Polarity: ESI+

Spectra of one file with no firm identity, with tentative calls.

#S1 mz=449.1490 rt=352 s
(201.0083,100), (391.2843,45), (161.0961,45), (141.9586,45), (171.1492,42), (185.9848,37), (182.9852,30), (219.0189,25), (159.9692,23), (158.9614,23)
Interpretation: No formula scored well. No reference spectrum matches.

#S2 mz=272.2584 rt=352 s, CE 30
(254.2477,100) [C16H32NO+], (272.2582,42) [C16H34NO2+ precursor], (100.0761,17) [C5H10NO+], (86.0606,10) [C4H8NO+], (57.0706,4) [C4H9+], (58.0658,2), (118.0864,2), (71.0861,2), (70.0658,1), (84.9602,1)
Interpretation: C16H34NO2+; most likely C16H33NO2 as [M+H]+. No structure assigned.
Structure candidates for C16H33NO2 [M+H]+, most likely first: CCCCCCCCCCCCN1CCOC(O)C1 (in silico) (11%); something else (89%)

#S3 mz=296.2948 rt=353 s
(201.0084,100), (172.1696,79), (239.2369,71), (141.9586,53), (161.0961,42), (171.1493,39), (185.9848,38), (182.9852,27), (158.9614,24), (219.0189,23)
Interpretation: Ion formula C19H38NO+; adduct and structure open. This scan alone may not settle the call. Some main peaks are unassigned, so the spectrum may be mixed.
